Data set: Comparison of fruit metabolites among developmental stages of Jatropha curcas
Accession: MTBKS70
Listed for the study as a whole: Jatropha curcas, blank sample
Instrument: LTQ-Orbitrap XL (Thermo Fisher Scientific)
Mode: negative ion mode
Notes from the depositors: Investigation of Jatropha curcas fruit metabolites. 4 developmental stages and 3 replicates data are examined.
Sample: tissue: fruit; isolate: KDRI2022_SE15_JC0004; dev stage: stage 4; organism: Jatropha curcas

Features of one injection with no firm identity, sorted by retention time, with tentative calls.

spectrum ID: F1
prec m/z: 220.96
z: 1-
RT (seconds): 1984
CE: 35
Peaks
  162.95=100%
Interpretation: Composition C8H5Cl2O3-; not identified further. What was isolated is the M+2 isotope of that ion.

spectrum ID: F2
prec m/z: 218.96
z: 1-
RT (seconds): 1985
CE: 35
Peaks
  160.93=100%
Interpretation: Ion formula probably C8H5Cl2O3-. This scan alone may not settle the call.

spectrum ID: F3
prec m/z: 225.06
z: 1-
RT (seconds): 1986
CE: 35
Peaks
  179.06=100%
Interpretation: Ion formula probably C7H13O8-. This scan alone may not settle the call.

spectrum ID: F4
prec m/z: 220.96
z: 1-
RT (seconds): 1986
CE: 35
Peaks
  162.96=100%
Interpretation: Composition C8H5Cl2O3-; not identified further. What was isolated is the M+2 isotope of that ion.

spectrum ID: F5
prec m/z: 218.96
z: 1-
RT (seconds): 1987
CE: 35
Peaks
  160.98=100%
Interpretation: Ion formula probably C8H5Cl2O3-.

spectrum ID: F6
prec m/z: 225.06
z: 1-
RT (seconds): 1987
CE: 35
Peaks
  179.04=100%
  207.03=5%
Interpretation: Ion formula probably C7H13O8-. This scan alone may not settle the call.

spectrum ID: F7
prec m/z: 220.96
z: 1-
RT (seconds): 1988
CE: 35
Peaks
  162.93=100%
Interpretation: [M-H]- of C8H6Cl2O3; best candidate, uncertain: 2,4-Dichlorophenoxyacetic acid, O=C(O)COc1ccc(Cl)cc1Cl. What was isolated is the M+2 isotope of that ion. Confidence 0.65.

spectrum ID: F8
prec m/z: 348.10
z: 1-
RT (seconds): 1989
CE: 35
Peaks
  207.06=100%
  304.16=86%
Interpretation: Tentatively Ampicillin, CC1(C)SC2C(NC(=O)C(N)c3ccccc3)C(=O)N2C1C(=O)O or a related isomer (C16H19N3O4S, [M-H]-). Confidence 0.64.
Possible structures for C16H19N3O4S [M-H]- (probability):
Ampicillin, CC1(C)SC2C(NC(=O)C(N)c3ccccc3)C(=O)N2C1C(=O)O, p=0.45
none of these, p=0.55

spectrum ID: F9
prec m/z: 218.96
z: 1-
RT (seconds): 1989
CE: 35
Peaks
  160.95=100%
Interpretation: Ion formula probably C8H5Cl2O3-. This scan alone may not settle the call.

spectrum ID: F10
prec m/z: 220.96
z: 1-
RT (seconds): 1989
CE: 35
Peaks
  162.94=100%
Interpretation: Ion formula probably C8H5Cl2O3-. What was isolated is the M+2 isotope of that ion.

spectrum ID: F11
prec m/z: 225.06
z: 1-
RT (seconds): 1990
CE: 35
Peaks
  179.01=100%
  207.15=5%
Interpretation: Ion formula probably C7H13O8-. This scan alone may not settle the call.

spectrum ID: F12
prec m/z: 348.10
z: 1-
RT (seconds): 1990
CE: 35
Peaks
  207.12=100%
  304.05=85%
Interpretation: Ion formula probably C16H18N3O4S-. This scan alone may not settle the call.

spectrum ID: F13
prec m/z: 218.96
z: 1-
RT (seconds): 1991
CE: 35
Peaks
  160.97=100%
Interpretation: Composition C8H5Cl2O3-; not identified further. This scan alone may not settle the call.

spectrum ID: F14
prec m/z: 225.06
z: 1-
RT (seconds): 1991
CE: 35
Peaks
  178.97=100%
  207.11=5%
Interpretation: Ion formula probably C7H13O8-. This scan alone may not settle the call.

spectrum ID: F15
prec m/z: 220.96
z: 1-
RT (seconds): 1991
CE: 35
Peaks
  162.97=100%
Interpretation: Ion formula probably C8H5Cl2O3-. What was isolated is the M+2 isotope of that ion.

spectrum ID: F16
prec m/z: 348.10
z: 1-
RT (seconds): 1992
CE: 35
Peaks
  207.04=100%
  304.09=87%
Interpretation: Tentatively Ampicillin, CC1(C)SC2C(NC(=O)C(N)c3ccccc3)C(=O)N2C1C(=O)O or a related isomer (C16H19N3O4S, [M-H]-). This scan alone may not settle the call. Confidence 0.56.
Possible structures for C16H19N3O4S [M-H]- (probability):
Ampicillin, CC1(C)SC2C(NC(=O)C(N)c3ccccc3)C(=O)N2C1C(=O)O, p=0.56
CC1(C)SC2CN(NC(=O)Cc3ccccc3)C(=O)N2C1C(=O)O, p=0.06
Penicillin T, CC1(C)SC2C(NC(=O)Cc3ccc(N)cc3)C(=O)N2C1C(=O)O, p=0.06
cephradine, CC1=C(C(=O)O)N2C(=O)C(NC(=O)C(N)C3=CCC=CC3)C2SC1, p=0.04
none of these, p=0.28

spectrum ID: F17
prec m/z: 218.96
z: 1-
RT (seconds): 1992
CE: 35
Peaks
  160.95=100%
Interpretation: Composition C8H5Cl2O3-; not identified further. This scan alone may not settle the call.

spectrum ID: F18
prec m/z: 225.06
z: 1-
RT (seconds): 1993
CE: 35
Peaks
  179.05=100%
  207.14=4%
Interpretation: Ion formula probably C7H13O8-. This scan alone may not settle the call.

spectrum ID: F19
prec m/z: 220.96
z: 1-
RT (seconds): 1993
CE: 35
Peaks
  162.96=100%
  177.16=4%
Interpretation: Composition C8H5Cl2O3-; not identified further. What was isolated is the M+2 isotope of that ion.

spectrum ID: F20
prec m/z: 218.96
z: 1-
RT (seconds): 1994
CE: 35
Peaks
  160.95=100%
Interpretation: [M-H]- of C8H6Cl2O3; best candidate, uncertain: 2,4-Dichlorophenoxyacetic acid, O=C(O)COc1ccc(Cl)cc1Cl.

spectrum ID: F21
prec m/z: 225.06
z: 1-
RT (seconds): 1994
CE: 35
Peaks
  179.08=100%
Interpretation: Ion formula probably C7H13O8-.

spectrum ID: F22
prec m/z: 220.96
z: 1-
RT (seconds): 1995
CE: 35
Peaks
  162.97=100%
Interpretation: Ion formula probably C8H5Cl2O3-. What was isolated is the M+2 isotope of that ion.

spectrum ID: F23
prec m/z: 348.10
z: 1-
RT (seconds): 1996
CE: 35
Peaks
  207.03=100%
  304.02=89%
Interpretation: Tentatively Ampicillin, CC1(C)SC2C(NC(=O)C(N)c3ccccc3)C(=O)N2C1C(=O)O or a related isomer (C16H19N3O4S, [M-H]-). This scan alone may not settle the call. Confidence 0.56.
Possible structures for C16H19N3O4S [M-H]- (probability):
Ampicillin, CC1(C)SC2C(NC(=O)C(N)c3ccccc3)C(=O)N2C1C(=O)O, p=0.56
CC1(C)SC2CN(NC(=O)Cc3ccccc3)C(=O)N2C1C(=O)O, p=0.06
Penicillin T, CC1(C)SC2C(NC(=O)Cc3ccc(N)cc3)C(=O)N2C1C(=O)O, p=0.06
cephradine, CC1=C(C(=O)O)N2C(=O)C(NC(=O)C(N)C3=CCC=CC3)C2SC1, p=0.04
none of these, p=0.28

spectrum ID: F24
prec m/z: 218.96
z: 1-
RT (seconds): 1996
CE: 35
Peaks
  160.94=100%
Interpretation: Ion formula probably C8H5Cl2O3-.

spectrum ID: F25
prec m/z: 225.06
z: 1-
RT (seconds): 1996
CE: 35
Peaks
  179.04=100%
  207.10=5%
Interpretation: Ion formula probably C7H13O8-. This scan alone may not settle the call.

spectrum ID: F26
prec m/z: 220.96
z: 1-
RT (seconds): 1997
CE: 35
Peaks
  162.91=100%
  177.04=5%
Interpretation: Ion formula probably C8H5Cl2O3-. What was isolated is the M+2 isotope of that ion.

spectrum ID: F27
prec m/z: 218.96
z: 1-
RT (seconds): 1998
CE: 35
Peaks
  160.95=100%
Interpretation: Ion formula probably C8H5Cl2O3-. This scan alone may not settle the call.

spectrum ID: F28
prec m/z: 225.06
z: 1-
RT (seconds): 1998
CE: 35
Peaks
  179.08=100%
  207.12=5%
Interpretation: Ion formula probably C7H13O8-. Another ion of the same compound would help confirm this.

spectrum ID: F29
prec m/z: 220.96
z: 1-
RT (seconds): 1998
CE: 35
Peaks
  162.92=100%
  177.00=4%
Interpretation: Ion formula probably C8H5Cl2O3-. What was isolated is the M+2 isotope of that ion.
